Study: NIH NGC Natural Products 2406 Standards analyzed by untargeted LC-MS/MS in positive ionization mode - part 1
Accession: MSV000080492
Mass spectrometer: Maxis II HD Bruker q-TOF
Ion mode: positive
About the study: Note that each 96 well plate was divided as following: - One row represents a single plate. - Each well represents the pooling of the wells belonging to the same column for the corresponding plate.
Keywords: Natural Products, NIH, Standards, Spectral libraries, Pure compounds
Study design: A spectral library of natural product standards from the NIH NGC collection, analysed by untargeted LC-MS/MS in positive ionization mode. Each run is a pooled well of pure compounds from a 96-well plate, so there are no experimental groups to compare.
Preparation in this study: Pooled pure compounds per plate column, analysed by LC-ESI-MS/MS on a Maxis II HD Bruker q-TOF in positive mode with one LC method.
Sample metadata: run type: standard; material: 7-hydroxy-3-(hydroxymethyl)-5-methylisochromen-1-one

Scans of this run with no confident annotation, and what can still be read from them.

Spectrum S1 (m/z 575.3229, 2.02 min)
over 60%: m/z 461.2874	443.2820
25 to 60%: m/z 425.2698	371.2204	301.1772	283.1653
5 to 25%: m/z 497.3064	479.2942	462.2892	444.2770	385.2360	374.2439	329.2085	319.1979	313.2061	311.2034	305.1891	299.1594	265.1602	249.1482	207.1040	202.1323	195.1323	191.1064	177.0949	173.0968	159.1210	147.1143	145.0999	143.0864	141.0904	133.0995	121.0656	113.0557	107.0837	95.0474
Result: Ion formula probably C32H47O9+.
Assigned peaks: m/z 461.2874 C27H41O6+; m/z 443.2820 C27H39O5+; m/z 385.2360 C24H33O4+; m/z 371.2204 C23H31O4+; m/z 329.2085 C21H29O3+; m/z 305.1891 C22H25O+; m/z 301.1772 C19H25O3+; m/z 265.1602 C19H21O+; m/z 249.1482 C15H21O3+; m/z 207.1040 C12H15O3+; m/z 191.1064 C12H15O2+; m/z 173.0968 C12H13O+; m/z 145.0999 C11H13+; m/z 143.0864 C11H11+; m/z 141.0904 C8H13O2+; m/z 133.0995 C10H13+; m/z 121.0656 C8H9O+; m/z 107.0837 C8H11+; m/z 95.0474 C6H7O+

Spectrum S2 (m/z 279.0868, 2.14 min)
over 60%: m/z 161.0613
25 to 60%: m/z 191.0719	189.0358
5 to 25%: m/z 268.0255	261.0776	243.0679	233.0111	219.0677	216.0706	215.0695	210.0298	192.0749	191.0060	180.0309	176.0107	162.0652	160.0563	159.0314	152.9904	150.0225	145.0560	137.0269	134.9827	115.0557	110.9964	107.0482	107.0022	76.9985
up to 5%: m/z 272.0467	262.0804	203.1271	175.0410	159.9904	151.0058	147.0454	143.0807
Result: Ion formula probably C14H15O6+.
Assigned peaks: m/z 261.0776 C14H13O5+; m/z 243.0679 C14H11O4+; m/z 219.0677 C12H11O4+; m/z 215.0695 C13H11O3+; m/z 191.0719 C11H11O3+; m/z 161.0613 C10H9O2+; m/z 147.0454 C9H7O2+; m/z 115.0557 C9H7+; m/z 107.0482 C7H7O+

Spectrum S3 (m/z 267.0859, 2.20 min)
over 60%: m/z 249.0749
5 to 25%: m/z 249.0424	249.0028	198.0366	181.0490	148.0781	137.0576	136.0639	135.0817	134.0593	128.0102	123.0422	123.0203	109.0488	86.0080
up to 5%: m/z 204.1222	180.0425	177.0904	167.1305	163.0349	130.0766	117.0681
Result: Ion formula C13H15O6+; adduct and structure open. A better scan would help confirm this.
Assigned peaks: m/z 249.0749 C13H13O5+; m/z 181.0490 C9H9O4+; m/z 177.0904 C11H13O2+; m/z 135.0817 C9H11O+; m/z 123.0422 C7H7O2+; m/z 117.0681 C9H9+; m/z 109.0488 C3H9O4+
